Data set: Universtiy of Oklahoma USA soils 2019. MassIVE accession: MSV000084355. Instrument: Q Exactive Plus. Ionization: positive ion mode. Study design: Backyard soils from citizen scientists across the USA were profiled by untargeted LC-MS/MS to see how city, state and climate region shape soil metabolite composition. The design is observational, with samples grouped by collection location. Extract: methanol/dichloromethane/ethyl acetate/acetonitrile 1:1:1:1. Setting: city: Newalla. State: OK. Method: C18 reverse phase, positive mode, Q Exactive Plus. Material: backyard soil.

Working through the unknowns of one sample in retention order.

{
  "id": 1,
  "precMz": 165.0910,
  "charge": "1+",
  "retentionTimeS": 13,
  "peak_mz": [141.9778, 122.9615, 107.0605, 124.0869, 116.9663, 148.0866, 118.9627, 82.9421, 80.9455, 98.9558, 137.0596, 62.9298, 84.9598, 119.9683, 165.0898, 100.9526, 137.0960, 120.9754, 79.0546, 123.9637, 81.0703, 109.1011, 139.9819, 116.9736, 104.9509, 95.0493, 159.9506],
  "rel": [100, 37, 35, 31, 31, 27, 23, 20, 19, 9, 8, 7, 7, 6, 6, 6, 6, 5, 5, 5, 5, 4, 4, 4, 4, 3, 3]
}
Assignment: Tentative composition C10H13O2+. Much of the strong signal is not assigned to this ion.

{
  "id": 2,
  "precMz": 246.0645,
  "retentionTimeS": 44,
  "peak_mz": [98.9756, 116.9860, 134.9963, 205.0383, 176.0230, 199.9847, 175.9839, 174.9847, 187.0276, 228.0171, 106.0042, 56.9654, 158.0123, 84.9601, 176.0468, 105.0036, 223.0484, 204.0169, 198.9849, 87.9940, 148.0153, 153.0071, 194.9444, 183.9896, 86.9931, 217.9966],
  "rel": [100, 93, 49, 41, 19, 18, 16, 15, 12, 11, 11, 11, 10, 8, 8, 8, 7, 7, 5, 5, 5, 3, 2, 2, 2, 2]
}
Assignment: Formula candidates: C9H13ClN3O3+ (65% of fragment height).

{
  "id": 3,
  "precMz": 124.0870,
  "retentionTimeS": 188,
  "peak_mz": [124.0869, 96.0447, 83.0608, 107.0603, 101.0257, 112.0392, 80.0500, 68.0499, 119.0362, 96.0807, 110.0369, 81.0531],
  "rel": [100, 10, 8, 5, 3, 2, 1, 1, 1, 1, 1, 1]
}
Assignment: The ion is C6H10N3+. Class: Diazines.
Annotated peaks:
  m/z 68.0499 C4H6N+
  m/z 80.0500 C5H6N+
  m/z 83.0608 C4H7N2+
  m/z 107.0603 C6H7N2+
  m/z 124.0869 precursor
